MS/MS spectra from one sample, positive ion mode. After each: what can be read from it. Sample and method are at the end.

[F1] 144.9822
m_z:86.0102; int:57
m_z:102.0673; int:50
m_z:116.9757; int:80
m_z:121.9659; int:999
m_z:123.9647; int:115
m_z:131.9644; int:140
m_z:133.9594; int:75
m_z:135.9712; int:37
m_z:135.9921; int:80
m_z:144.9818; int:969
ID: Reads as inorganic or metal-containing ion. Elutes at 12.1 min.

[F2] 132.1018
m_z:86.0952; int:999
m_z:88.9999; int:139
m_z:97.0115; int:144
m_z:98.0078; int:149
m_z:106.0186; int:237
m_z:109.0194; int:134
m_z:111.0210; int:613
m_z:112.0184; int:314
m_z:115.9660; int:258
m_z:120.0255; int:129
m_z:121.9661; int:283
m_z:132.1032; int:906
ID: The ion is C6H14NO2+. Much of the strong signal is not assigned to this ion. Elutes at 12.2 min.

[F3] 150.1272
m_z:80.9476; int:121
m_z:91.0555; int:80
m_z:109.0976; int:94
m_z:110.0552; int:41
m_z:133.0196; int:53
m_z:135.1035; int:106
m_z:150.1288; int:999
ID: Ion formula probably C10H16N+. Elutes at 12.1 min.

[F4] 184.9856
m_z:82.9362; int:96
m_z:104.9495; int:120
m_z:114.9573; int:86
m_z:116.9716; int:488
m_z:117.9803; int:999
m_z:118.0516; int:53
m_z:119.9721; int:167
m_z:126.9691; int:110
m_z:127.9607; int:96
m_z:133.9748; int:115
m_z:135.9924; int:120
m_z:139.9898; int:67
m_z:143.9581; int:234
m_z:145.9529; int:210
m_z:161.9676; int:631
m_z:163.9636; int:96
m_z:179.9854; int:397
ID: Reads as inorganic or metal-containing ion. Elutes at 12.2 min.

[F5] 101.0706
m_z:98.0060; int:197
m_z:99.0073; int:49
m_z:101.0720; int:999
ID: Ion formula probably C4H9N2O+. This scan alone may not settle the call. Elutes at 11.6 min.

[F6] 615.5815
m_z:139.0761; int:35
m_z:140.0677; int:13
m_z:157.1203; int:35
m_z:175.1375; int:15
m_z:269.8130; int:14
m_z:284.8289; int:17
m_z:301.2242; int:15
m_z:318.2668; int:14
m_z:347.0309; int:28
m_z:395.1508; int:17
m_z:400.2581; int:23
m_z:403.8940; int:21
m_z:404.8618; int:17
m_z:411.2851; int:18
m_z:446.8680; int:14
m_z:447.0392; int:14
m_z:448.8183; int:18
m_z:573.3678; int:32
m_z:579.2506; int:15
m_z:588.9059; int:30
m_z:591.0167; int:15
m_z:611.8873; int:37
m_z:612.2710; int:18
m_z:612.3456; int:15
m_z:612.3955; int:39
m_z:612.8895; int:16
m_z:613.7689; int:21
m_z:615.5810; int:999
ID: The ion is C38H76N2NaO2+. This ion alone may not settle the call. Elutes at 12.3 min.

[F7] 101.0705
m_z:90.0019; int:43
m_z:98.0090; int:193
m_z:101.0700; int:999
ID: Ion formula probably C4H9N2O+. This scan alone may not settle the call. Elutes at 11.8 min.

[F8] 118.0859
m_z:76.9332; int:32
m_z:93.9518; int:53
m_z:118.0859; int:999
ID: The ion is C5H12NO2+. This scan alone may not settle the call. Elutes at 11.9 min.

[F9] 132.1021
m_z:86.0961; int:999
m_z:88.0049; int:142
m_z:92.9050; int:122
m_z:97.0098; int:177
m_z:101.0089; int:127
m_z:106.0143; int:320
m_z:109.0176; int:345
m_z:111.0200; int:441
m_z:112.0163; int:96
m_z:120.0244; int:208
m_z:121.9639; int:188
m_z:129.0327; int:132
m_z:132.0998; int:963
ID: Mass differences fit CH2O2 to 86.0961. No confident formula. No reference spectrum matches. Elutes at 11.9 min.

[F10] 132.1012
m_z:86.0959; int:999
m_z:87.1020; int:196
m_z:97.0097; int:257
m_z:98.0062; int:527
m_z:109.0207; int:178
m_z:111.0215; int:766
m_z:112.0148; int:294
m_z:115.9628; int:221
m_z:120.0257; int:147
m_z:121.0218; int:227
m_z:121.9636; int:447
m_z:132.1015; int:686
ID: Ion C6H14NO2+, likely [M+H]+ of C6H13NO2; structure open. Much of the strong signal is not assigned to this ion. Elutes at 12.1 min.

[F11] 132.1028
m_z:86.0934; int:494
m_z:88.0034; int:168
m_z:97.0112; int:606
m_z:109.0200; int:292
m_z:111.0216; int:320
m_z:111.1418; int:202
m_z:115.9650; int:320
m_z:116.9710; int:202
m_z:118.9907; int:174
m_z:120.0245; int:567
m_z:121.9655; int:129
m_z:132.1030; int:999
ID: The ion is C6H14NO2+. Much of the strong signal is not assigned to this ion. Elutes at 11.7 min.

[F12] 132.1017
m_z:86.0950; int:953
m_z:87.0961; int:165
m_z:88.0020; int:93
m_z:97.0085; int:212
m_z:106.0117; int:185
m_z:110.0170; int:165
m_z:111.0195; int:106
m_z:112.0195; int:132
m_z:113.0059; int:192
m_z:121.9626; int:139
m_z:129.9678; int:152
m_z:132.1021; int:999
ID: The ion is C6H14NO2+. Elutes at 12.3 min.

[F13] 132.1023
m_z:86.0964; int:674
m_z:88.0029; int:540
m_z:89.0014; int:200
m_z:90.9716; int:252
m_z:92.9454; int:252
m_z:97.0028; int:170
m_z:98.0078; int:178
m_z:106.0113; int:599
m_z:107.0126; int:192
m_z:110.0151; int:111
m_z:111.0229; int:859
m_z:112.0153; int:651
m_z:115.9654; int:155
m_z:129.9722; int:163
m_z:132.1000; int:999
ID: Mass differences fit CH2O2 to 86.0964. No confident formula. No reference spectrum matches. Elutes at 12.1 min.

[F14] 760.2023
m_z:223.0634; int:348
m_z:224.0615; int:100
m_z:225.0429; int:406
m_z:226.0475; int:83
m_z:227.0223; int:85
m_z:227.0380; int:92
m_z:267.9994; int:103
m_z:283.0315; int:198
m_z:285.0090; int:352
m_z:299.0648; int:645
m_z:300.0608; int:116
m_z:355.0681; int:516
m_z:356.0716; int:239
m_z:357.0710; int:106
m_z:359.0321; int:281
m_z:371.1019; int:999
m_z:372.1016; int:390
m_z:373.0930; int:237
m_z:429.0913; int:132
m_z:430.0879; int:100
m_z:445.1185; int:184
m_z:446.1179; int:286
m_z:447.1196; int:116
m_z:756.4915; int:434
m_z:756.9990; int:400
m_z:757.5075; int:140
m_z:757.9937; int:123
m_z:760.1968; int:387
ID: Reads as siloxane background ion. This scan alone may not settle the call. Elutes at 12.2 min.

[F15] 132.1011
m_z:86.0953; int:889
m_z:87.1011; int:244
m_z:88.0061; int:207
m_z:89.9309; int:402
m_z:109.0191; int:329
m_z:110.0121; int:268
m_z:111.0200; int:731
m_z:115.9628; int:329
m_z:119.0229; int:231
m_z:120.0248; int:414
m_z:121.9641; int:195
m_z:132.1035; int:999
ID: Ion formula probably C6H14NO2+. This scan alone may not settle the call. Much of the strong signal is not assigned to this ion. Elutes at 11.9 min.

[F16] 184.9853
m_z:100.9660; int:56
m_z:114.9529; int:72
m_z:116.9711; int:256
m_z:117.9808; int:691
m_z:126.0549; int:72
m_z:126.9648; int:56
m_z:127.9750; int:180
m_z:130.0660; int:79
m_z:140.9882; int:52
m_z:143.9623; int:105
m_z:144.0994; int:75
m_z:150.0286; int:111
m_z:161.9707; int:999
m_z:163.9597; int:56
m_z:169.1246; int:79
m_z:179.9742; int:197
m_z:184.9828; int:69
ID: Reads as inorganic or metal-containing ion. Elutes at 12.2 min.

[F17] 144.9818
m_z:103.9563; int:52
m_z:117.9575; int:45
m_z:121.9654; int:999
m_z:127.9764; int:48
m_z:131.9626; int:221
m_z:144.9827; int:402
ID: Reads as inorganic or metal-containing ion. Elutes at 11.6 min.

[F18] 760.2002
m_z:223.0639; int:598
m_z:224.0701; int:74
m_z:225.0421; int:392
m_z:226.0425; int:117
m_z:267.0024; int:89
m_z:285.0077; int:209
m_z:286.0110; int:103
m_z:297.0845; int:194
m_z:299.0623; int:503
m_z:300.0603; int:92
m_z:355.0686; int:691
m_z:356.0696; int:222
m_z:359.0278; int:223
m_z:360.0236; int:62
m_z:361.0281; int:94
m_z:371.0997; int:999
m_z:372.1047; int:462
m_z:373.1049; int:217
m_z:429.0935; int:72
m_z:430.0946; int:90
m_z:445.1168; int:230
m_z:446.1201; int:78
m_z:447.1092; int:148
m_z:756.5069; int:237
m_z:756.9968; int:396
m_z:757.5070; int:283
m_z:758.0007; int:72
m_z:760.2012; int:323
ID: Reads as siloxane background ion. Elutes at 12.3 min.

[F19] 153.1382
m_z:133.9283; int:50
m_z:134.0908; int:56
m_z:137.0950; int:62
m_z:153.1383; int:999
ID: Ion formula probably C9H17N2+. This scan alone may not settle the call. Elutes at 12.3 min.

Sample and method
Organism or sample type: Mus musculus
Acquired on: Bruker impact HD (Q-TOF)
Sample metadata: time: embryonic day 17.5
Project: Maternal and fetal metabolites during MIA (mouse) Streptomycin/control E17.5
